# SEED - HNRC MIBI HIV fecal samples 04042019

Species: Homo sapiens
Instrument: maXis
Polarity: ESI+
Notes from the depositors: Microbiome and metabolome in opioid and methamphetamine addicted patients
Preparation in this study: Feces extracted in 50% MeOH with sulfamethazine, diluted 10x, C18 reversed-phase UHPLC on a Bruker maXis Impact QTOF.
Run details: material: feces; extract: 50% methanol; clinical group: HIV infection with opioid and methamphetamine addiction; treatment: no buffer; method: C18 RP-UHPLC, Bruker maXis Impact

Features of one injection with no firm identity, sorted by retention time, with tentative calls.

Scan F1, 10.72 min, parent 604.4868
main peaks (above 25% of base peak): [604.4902 [C37H66NO5+ (precursor)]]
other peaks (below 25%): [314.2253 348.2487 [C21H34NO3+] 362.2651 [C22H36NO3+] 585.5165 601.5270]
Best ion formula, uncertain: C37H66NO5+. A better scan would help confirm this. Confidence 0.62.

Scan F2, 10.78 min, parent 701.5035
main peaks (above 25% of base peak): [701.5033 [C44H70NaO5+ (precursor)]]
other peaks (below 25%): [327.2225 401.2415 [C26H34NaO2+] 414.2961 419.2525 420.2551 421.2607]
Best ion formula, uncertain: C44H70NaO5+. A better scan would help confirm this. Confidence 0.69.

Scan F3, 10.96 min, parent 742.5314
main peaks (above 25% of base peak): [742.5320 [C46H73NNaO5+ (precursor)]]
other peaks (below 25%): [460.2805 461.2786 576.5286 673.5244 674.6064 675.4860 [C42H68NaO5+ (C4H5N lost)] 675.5617 701.5070 702.5023 739.5683 740.1605 740.5002 740.8404]
Best ion formula, uncertain: C46H73NNaO5+. This ion alone may not settle the call. Confidence 0.54.

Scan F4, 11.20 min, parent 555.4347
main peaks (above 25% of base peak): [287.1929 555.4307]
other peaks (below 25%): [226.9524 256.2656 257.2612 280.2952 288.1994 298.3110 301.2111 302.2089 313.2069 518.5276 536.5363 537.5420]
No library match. Candidate ion formulas, none certain: C31H59N2O6+, score 0.16.

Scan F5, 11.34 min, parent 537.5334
main peaks (above 25% of base peak): [282.2773 [C18H36NO+]]
other peaks (below 25%): [281.2934 [C18H37N2+] 283.2809 299.3038 [C18H39N2O+]]
[M+H]+ of C34H68N2O2; a weak lead is N-[2-(hexadecanoylamino)ethyl]hexadecanamide, CCCCCCCCCCCCCCCC(=O)NCCNC(=O)CCCCCCCCCCCCCCC or something close to it. Confidence 0.68.
Candidates for C34H68N2O2 [M+H]+, with the chance of each: N-[2-(hexadecanoylamino)ethyl]hexadecanamide, CCCCCCCCCCCCCCCC(=O)NCCNC(=O)CCCCCCCCCCCCCCC, p=68%; none of these, p=32%

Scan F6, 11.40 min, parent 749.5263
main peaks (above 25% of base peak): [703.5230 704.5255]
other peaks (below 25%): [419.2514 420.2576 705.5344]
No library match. Candidate ion formulas, none certain: C42H73N2O9+, score 0.58. If right, neutral C42H72N2O9, [M+H]+. Assuming C42H73N2O9+: fragments: 705.5344 C41H73N2O7+, 703.5230 C41H71N2O7+, 419.2514 C23H35N2O5+. Neutral losses: CO2 to 705.5344, CH2O2 to 703.5230.

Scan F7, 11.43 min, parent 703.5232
main peaks (above 25% of base peak): [419.2520 [C21H36N2NaO5+] 703.5219 [C39H72N2NaO7+ (precursor)]]
other peaks (below 25%): [355.0667 401.2462 420.2581]
Best ion formula, uncertain: C39H72N2NaO7+. Confidence 0.73.

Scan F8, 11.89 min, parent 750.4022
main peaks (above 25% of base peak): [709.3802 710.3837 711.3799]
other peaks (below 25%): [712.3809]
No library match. Candidate ion formulas, none certain: C39H60NO13+, score 0.12; C37H61NNaO13+, score 0.12.
